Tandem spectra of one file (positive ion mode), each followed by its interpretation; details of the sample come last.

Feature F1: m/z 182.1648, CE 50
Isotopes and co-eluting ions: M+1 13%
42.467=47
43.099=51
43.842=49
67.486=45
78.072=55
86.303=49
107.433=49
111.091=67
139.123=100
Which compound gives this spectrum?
Ion C10H20N3+, likely [M+H]+ of C10H19N3; structure open. Some main peaks are unassigned, so the spectrum may be mixed. tR 759 s.

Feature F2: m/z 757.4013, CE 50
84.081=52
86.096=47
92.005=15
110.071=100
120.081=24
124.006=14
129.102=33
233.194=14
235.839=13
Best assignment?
Low-mass fragments fit 129.102 C6H13N2O+, 110.071 C5H8N3+, 86.096 C5H12N+, 84.081 C5H10N+. Often a marker: 110.071 (histidine immonium), 86.096 (leucine or isoleucine immonium), 84.081 (lysine or pipecolate immonium); isomers are possible. tR 759 s.

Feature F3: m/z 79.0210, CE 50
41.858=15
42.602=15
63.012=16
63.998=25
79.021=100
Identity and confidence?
Composition C2H7OS+; not identified further. This scan alone may not settle the call. tR 759 s.

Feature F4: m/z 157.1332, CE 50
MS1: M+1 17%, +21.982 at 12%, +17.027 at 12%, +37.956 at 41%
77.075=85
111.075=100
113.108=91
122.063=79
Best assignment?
Composition C8H17N2O+; not identified further. This scan alone may not settle the call. Some main peaks are unassigned, so the spectrum may be mixed. tR 758 s.

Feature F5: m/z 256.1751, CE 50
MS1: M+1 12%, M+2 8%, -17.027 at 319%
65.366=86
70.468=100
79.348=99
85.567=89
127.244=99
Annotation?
Composition C10H26NO6+; not identified further. This ion alone may not settle the call. Some main peaks are unassigned, so the spectrum may be mixed. tR 757 s.

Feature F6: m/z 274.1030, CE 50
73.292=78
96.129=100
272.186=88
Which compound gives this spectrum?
Tentative composition C10H16N3O6+. This scan alone may not settle the call. Some main peaks are unassigned, so the spectrum may be mixed. tR 760 s.

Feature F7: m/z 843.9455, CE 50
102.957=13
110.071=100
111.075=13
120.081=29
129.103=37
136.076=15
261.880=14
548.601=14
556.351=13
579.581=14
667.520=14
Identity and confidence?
Low-mass fragments fit 136.076 C8H10NO+, 120.081 C8H10N+, 110.071 C5H8N3+. Often a marker: 136.076 (tyrosine immonium), 120.081 (phenylalanine immonium), 110.071 (histidine immonium); isomers are possible. tR 757 s.

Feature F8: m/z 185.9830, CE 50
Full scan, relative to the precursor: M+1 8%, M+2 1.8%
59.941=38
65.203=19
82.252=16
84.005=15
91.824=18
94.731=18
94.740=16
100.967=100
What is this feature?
Reads as inorganic or metal-containing ion. This scan alone may not settle the call. tR 759 s.

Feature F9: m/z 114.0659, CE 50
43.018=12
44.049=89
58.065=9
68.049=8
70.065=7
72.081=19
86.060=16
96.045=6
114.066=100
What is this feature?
Likely Creatinine, CN1CC(=O)NC1=N (C4H7N3O, [M+H]+). Class: Carboxylic acids and derivatives. The spectrum may be mixed. tR 758 s.
Structure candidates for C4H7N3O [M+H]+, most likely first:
Creatinine, CN1CC(=O)NC1=N 86%
not listed 14%
Assigned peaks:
43.018: C2H3O+ (C2H5N3 lost)
44.049: C2H6N+ (C2H2N2O lost)
58.065: C3H8N+ (CN2O lost)
114.066: C4H8N3O+ (precursor)

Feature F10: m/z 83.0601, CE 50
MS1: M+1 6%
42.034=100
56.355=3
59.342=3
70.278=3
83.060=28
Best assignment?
Composition C4H7N2+; not identified further. This scan alone may not settle the call. tR 758 s.
Assigned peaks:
42.034: C2H4N+ (C2H3N lost)
83.060: C4H7N2+ (precursor)

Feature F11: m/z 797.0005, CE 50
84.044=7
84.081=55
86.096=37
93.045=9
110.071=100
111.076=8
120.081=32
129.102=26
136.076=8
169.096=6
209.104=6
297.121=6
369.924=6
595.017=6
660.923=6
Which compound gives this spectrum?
Low-mass fragments fit 136.076 C8H10NO+, 129.102 C6H13N2O+, 120.081 C8H10N+, 110.071 C5H8N3+, 93.045 C5H5N2+, 86.096 C5H12N+, 84.081 C5H10N+, 84.044 C4H6NO+. Often a marker: 120.081 (phenylalanine immonium), 110.071 (histidine immonium), 86.096 (leucine or isoleucine immonium); isomers are possible. The spectrum may be mixed. tR 760 s.

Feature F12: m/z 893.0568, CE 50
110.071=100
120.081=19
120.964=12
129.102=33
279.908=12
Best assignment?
Low-mass fragments fit 129.102 C6H13N2O+, 120.081 C8H10N+, 110.071 C5H8N3+. Often a marker: 120.081 (phenylalanine immonium), 110.071 (histidine immonium); isomers are possible. The spectrum may be mixed. tR 757 s.

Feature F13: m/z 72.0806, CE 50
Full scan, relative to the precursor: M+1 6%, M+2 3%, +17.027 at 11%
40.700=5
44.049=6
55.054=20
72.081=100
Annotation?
Ion C4H10N+, likely [M+H]+ of C4H9N; structure open. tR 759 s.
Structure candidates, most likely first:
Pyrrolidine, C1CCNC1 as [M+H]+ 22%
1-aminobutan-2-ol, CCC(O)CN as [M+H-H2O]+ 3%
not listed 75%
Assigned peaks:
44.049: C2H6N+ (C2H4 lost)
55.054: C4H7+ (NH3 lost)
72.081: C4H10N+ (precursor)

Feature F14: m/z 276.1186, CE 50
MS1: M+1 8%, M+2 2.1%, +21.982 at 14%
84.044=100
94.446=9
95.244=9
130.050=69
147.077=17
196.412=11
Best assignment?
Composition C10H18N3O6+; not identified further. Class: Carboxylic acids and derivatives. tR 760 s.
Assigned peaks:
84.044: C4H6NO+
130.050: C5H8NO3+
147.077: C5H11N2O3+

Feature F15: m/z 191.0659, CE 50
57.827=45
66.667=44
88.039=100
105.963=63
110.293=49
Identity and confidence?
Composition C6H11N2O5+; not identified further. Some main peaks are unassigned, so the spectrum may be mixed. The spectrum may be mixed. tR 760 s.

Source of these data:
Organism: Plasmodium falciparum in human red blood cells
Instrument: Thermo Orbitrap Exploris 240
Health: infected
Material: red blood cells
Treatment: vehicle (DMSO)
Strain: PfD7-GFP
Time: 12 h
This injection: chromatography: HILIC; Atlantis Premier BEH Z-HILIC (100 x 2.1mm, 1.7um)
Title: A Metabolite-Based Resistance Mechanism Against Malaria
